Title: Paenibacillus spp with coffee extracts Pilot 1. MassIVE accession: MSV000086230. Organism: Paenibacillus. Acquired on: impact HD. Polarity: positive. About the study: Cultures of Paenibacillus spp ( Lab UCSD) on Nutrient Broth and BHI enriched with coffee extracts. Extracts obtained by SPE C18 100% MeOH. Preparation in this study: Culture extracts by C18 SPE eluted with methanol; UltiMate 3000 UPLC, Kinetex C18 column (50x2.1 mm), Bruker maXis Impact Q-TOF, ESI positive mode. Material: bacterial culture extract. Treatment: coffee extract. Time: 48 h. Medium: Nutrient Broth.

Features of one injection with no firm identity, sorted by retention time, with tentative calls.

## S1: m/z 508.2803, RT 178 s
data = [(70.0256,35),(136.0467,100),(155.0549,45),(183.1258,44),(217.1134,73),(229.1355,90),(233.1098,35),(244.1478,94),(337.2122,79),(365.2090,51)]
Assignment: Unassigned.

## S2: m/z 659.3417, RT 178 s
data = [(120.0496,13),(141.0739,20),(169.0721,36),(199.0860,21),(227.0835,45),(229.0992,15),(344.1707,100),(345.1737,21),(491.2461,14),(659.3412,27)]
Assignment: Best ion formula, uncertain: C32H47N6O9+. The call may need more than this one scan.
Fragment ions: 659.3412 precursor; 491.2461 C19H35N6O9+; 199.0860 C12H11N2O+; 169.0721 C6H9N4O2+
Structure candidates for C32H46N6O9 [M+H]+, most likely first: CC(N)C(=O)N1CCCC1C(=O)NC(Cc1ccccc1)C(=O)N1CCCC1C(=O)NC(CCC(=O)O)C(=O)NC(C(=O)O)C(C)C (in silico) 0.17; other 0.83

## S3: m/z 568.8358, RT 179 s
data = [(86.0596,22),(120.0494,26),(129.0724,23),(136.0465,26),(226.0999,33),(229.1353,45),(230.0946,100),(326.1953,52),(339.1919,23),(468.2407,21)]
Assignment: Low-mass fragments fit 86.0596 C4H8NO+.

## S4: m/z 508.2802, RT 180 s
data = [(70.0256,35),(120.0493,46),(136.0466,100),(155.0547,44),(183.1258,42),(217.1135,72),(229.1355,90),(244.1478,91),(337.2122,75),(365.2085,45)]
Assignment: Unknown.

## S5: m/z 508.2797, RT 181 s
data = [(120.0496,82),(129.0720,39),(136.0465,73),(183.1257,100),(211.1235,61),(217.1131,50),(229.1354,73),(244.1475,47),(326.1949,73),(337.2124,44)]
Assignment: No annotation.

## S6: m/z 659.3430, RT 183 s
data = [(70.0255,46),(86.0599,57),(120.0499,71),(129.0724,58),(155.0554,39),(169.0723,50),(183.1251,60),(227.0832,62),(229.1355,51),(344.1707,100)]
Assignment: Low-mass fragments fit 86.0599 C4H8NO+.

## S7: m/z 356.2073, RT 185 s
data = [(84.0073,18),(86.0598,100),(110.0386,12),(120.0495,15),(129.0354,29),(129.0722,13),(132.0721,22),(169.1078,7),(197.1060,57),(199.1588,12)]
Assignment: Low-mass fragments fit 169.1078 C7H13N4O+, 86.0598 C4H8NO+, 84.0073 C3H2NO2+.

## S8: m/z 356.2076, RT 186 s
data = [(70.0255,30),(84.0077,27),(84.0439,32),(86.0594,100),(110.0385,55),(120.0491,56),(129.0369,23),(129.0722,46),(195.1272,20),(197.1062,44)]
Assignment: Low-mass fragments fit 86.0594 C4H8NO+, 84.0439 C4H6NO+, 84.0077 C3H2NO2+.

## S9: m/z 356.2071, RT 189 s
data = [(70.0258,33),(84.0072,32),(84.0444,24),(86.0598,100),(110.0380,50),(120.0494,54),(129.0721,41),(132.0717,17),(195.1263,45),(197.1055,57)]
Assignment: Low-mass fragments fit 86.0598 C4H8NO+, 84.0444 C4H6NO+, 84.0072 C3H2NO2+.

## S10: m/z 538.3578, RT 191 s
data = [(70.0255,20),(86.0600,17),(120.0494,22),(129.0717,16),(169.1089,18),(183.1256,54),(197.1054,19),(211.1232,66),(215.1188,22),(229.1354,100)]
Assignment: Low-mass fragments fit 86.0600 C4H8NO+.

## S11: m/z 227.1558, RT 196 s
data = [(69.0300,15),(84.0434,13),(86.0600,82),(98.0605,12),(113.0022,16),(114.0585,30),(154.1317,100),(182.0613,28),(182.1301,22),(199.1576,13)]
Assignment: Not annotated.

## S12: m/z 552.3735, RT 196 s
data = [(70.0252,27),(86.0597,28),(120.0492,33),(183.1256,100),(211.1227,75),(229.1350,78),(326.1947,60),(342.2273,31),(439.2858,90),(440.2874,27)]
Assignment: Low-mass fragments fit 86.0597 C4H8NO+.

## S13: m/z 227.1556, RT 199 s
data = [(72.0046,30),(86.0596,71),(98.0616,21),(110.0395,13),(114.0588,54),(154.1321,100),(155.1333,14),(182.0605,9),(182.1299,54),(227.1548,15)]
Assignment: No confident match or formula.

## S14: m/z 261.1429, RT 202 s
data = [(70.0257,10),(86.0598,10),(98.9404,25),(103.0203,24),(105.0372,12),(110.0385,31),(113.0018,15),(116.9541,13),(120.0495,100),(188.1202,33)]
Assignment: Low-mass fragments fit 86.0598 C4H8NO+.

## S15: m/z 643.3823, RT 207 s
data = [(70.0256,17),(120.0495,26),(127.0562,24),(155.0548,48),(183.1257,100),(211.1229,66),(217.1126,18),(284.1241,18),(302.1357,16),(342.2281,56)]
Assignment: No annotation.

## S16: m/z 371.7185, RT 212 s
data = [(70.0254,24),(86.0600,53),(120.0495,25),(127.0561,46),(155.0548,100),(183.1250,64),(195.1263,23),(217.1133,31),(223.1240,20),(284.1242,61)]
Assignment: Low-mass fragments fit 86.0600 C4H8NO+.

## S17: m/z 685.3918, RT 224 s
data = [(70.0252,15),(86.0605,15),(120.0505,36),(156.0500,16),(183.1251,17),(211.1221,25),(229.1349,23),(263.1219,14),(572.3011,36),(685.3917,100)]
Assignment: Low-mass fragments fit 86.0605 C4H8NO+.

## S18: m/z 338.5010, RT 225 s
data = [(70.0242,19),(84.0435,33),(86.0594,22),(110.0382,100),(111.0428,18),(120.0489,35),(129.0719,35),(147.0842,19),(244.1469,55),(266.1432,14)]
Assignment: Low-mass fragments fit 86.0594 C4H8NO+.

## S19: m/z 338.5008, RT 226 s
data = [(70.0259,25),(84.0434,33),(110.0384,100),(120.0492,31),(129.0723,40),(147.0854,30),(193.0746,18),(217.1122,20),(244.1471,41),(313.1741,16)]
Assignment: Not annotated.

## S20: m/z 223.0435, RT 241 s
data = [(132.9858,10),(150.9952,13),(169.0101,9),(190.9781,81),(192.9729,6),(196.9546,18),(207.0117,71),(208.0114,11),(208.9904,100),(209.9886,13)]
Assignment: Likely inorganic or metal-containing ion. This scan alone may not settle the call.

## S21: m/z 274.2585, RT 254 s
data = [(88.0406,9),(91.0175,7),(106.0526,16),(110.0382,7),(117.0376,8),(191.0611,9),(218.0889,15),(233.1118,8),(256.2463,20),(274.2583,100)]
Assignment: Losses from the precursor: H2O to 256.2463.

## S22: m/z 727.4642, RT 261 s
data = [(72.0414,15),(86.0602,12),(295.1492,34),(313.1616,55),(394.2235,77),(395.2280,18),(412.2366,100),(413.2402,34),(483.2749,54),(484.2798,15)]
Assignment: Low-mass fragments fit 86.0602 C4H8NO+.

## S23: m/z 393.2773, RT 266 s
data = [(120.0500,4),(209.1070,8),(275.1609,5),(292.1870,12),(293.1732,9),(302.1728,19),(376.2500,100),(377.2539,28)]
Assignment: Losses from the precursor: NH3 to 376.2500. Tentative formulas, best first: C22H37N2O4+ (39% of fragment height).

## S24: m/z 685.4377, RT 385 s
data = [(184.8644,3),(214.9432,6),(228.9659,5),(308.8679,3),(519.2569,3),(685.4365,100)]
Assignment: Composition C42H63NaO4P+; not identified further. This ion alone may not settle the call.

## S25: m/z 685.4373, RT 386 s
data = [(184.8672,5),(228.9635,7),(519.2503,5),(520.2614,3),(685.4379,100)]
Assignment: Composition C42H63NaO4P+; not identified further. This ion alone may not settle the call.

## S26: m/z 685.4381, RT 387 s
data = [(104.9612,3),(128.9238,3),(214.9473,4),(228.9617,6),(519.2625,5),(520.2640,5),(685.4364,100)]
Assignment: Composition C42H63NaO4P+; not identified further. This ion alone may not settle the call.

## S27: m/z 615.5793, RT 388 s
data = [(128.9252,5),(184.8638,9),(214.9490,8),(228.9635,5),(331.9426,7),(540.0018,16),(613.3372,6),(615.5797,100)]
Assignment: Likely inorganic or metal-containing ion.

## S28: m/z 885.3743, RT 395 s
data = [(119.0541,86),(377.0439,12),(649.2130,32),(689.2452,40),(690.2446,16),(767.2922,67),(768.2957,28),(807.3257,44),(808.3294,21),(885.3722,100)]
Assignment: Best ion formula, uncertain: C42H61O20+. This ion alone may not settle the call.
Fragment ions: 885.3722 precursor; 807.3257 C36H55O20+ (C6H6 lost); 767.2922 C40H47O15+; 649.2130 C31H37O15+

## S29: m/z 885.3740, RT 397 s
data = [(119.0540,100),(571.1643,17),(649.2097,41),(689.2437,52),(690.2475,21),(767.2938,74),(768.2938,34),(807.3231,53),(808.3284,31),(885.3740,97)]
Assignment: Best ion formula, uncertain: C42H61O20+. This ion alone may not settle the call.

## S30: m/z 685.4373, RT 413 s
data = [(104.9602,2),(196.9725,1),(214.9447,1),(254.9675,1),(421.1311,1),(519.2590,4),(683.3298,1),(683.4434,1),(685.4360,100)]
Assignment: Best ion formula, uncertain: C42H63NaO4P+. This ion alone may not settle the call.
